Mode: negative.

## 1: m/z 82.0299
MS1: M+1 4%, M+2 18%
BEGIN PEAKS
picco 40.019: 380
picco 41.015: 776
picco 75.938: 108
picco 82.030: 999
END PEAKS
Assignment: Tentative composition C4H4NO-. Elutes at 19.6 min. Energy setting: 77.

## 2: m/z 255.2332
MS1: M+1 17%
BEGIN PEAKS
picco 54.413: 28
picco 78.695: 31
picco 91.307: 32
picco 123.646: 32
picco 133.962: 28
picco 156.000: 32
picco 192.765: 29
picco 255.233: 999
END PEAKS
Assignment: The ion is C16H31O2-. This scan alone may not settle the call. Elutes at 19.6 min. Energy setting: 77.

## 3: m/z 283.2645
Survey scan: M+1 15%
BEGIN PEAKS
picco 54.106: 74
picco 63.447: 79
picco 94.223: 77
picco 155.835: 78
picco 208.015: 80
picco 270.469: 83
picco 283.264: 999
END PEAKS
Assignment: The ion is C18H35O2-. This scan alone may not settle the call. Elutes at 19.7 min. Energy setting: 77.

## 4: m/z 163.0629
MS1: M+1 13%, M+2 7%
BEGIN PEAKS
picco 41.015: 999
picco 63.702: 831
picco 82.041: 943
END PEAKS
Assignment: Ion C7H7N4O-, likely [M-H]- of C7H8N4O; structure open. This scan alone may not settle the call. Estimated probability 0.92. Elutes at 19.7 min. Energy setting: 77.
Ranked candidates for C7H8N4O [M-H]-: CC(=O)Nc1ccnn1CC#N (in silico), p=0.13 | N-[1-(cyanomethyl)pyrazol-3-yl]acetamide, CC(=O)Nc1ccn(CC#N)n1, p=0.09 | other, p=0.78
Peak assignments: 82.041 C3H4N3- (loss of C4H3NO)

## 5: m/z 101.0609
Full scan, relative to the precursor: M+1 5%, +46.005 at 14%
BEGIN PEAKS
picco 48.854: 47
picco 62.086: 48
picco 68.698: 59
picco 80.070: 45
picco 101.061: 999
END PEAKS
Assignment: The ion is C5H9O2-. This scan alone may not settle the call. Elutes at 19.7 min. Energy setting: 77.

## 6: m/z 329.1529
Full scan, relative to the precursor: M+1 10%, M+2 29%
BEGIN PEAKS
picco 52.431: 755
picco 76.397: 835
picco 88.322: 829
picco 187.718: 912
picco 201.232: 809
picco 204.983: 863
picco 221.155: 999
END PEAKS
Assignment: Tentative composition C17H26ClO4-. This scan alone may not settle the call. Some main peaks are unassigned, so the spectrum may be mixed. Elutes at 19.7 min. Energy setting: 77.

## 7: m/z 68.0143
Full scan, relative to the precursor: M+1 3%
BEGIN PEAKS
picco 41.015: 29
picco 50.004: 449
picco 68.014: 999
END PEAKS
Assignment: Ion C3H2NO-, likely [M-H]- of C3H3NO; structure open. Estimated probability 0.97. Elutes at 19.7 min. Energy setting: 77.
Peak assignments: 50.004 C3N- (loss of H2O) | 68.014 C3H2NO- precursor

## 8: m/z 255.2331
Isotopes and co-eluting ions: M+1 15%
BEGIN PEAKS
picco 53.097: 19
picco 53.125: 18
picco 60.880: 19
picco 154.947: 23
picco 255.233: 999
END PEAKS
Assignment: The ion is C16H31O2-. This scan alone may not settle the call. Elutes at 19.7 min. Energy setting: 77.

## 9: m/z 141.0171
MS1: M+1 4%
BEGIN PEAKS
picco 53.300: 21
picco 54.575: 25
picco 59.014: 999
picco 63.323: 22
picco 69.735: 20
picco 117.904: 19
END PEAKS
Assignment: Tentative composition C4H6NaO4-. This ion alone may not settle the call. Estimated probability 0.85. Elutes at 19.7 min. Energy setting: 77.
Peak assignments: 59.014 C2H3O2- (loss of C2H3NaO2)

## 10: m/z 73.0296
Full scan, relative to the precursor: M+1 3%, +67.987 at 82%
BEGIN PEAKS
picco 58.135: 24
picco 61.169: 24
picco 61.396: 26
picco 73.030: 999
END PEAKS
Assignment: The ion is C3H5O2-. This scan alone may not settle the call. Elutes at 19.7 min. Energy setting: 77.

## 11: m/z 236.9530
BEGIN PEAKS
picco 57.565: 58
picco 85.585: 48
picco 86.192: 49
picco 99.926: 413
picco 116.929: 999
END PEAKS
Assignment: Likely inorganic or metal-containing ion. This scan alone may not settle the call. Estimated probability 0.78. Elutes at 19.7 min. Energy setting: 77.

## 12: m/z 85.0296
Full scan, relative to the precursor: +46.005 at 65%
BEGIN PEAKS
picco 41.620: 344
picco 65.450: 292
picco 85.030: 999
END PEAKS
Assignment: The ion is C4H5O2-. This scan alone may not settle the call. Elutes at 19.7 min. Energy setting: 77.

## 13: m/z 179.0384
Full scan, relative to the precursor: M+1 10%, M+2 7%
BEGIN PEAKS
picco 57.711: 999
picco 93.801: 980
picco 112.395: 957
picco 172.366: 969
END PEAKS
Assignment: The ion is C6H11O4S-. This scan alone may not settle the call. Some main peaks are unassigned, so the spectrum may be mixed. Elutes at 19.7 min. Energy setting: 77.

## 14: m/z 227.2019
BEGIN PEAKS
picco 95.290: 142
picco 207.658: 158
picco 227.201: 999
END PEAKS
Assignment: The ion is C14H27O2-. This scan alone may not settle the call. The spectrum may be mixed. Elutes at 19.7 min. Energy setting: 77.

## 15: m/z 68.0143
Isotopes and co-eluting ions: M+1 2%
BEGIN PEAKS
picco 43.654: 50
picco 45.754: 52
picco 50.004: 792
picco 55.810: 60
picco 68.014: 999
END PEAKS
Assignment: Ion C3H2NO-, likely [M-H]- of C3H3NO; structure open. This scan alone may not settle the call. Estimated probability 0.90. Elutes at 19.7 min. Energy setting: 77.
Ranked candidates for C3H3NO [M-H]-: 2-aminocycloprop-2-en-1-one, Nc1cc1=O, p=0.04 | Propiolamide, C#CC(N)=O, p=0.04 | Acetyl cyanide, CC(=O)C#N, p=0.03 | other, p=0.89
Peak assignments: 50.004 C3N- (loss of H2O) | 68.014 C3H2NO- precursor

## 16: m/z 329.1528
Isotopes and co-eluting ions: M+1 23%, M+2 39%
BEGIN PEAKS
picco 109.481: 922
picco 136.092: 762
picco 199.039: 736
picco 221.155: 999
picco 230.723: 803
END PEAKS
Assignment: Tentative composition C17H26ClO4-. This scan alone may not settle the call. Some main peaks are unassigned, so the spectrum may be mixed. Elutes at 19.8 min. Energy setting: 77.

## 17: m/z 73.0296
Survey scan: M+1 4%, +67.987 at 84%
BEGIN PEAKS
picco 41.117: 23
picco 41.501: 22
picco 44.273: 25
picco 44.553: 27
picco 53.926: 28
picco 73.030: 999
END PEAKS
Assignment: The ion is C3H5O2-. This scan alone may not settle the call. Elutes at 19.8 min. Energy setting: 77.

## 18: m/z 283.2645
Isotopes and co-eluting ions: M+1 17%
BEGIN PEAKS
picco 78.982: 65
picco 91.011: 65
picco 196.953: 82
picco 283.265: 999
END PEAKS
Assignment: The ion is C18H35O2-. Elutes at 19.8 min. Energy setting: 77.

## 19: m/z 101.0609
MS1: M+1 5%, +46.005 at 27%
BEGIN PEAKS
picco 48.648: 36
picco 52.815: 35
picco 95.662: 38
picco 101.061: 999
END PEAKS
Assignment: The ion is C5H9O2-. This scan alone may not settle the call. Elutes at 19.8 min. Energy setting: 77.

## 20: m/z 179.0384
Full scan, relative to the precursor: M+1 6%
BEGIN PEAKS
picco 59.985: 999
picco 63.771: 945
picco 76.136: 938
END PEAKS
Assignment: The ion is C6H11O4S-. This scan alone may not settle the call. Elutes at 19.8 min. Energy setting: 77.

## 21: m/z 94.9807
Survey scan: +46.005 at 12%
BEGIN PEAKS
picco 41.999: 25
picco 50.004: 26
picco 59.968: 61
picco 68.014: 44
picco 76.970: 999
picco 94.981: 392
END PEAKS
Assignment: The ion is CH3O3S-. This scan alone may not settle the call. Estimated probability 0.95. Elutes at 19.8 min. Energy setting: 77.
Ranked candidates for CH4O3S [M-H]-: Methanesulfonic acid, CS(=O)(=O)O, p=0.23 | C=S(=O)(O)O, p=0.05 | hydroxymethanesulfinic acid, O=S(O)CO, p=0.03 | other, p=0.69
Peak assignments: 76.970 CHO2S- (loss of H2O) | 94.981 CH3O3S- precursor

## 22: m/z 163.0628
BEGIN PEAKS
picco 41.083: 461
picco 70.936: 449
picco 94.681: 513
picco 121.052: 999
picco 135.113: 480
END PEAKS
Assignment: Ion C7H7N4O-, likely [M-H]- of C7H8N4O; structure open. Some main peaks are unassigned, so the spectrum may be mixed. Elutes at 19.8 min. Energy setting: 77.

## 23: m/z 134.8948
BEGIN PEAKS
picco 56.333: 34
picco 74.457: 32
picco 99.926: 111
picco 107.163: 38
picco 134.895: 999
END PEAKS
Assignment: Likely inorganic or metal-containing ion. This scan alone may not settle the call. Estimated probability 0.78. Elutes at 19.8 min. Energy setting: 77.

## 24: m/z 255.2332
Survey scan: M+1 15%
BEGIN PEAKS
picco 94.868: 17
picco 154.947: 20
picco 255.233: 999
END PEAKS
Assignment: The ion is C16H31O2-. This scan alone may not settle the call. Elutes at 19.8 min. Energy setting: 77.

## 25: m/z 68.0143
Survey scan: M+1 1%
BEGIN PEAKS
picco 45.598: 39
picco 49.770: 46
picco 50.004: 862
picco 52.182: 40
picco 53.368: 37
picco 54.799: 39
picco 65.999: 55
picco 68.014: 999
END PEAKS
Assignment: Ion C3H2NO-, likely [M-H]- of C3H3NO; structure open. This scan alone may not settle the call. Estimated probability 0.85. Elutes at 19.8 min. Energy setting: 77.
Peak assignments: 50.004 C3N- (loss of H2O) | 68.014 C3H2NO- precursor

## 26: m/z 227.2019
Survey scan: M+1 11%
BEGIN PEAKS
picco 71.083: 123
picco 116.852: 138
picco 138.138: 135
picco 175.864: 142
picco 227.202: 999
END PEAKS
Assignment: The ion is C14H27O2-. Elutes at 19.8 min. Energy setting: 77.

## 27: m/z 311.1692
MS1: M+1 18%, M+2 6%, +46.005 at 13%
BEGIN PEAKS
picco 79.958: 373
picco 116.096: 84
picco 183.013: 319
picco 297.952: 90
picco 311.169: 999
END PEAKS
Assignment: [M-H]- of C17H28O3S; a weak lead is C11-LAS, CCCCCCC(CCCC)c1ccc(S(=O)(=O)O)cc1 or something close to it. Estimated probability 0.54. Elutes at 19.8 min. Energy setting: 77.
Ranked candidates for C17H28O3S [M-H]-: C11-LAS, CCCCCCC(CCCC)c1ccc(S(=O)(=O)O)cc1, p=0.13 | other, p=0.87
Peak assignments: 183.013 C8H7O3S- | 311.169 C17H27O3S- precursor

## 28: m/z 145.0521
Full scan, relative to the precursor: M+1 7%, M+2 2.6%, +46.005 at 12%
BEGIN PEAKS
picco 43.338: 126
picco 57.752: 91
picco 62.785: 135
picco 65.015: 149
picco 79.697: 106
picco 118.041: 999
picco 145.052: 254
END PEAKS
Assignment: Ion C7H5N4-, likely [M-H]- of C7H6N4; structure open. Estimated probability 0.98. Elutes at 19.8 min. Energy setting: 77.
Peak assignments: 65.015 C3HN2- (loss of C4H4N2) | 118.041 C6H4N3- (loss of HCN) | 145.052 C7H5N4- precursor

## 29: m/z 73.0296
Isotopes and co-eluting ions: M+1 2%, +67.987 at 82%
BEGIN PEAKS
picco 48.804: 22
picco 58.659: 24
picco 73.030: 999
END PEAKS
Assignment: The ion is C3H5O2-. This scan alone may not settle the call. Elutes at 19.8 min. Energy setting: 77.

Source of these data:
Organism or sample type: Escherichia coli
MS platform: Thermo Orbitrap Exploris 240
Run details: strain: clinical isolate; material: bacterial cell pellet; dose: 4x MIC; time: 4 h
Title: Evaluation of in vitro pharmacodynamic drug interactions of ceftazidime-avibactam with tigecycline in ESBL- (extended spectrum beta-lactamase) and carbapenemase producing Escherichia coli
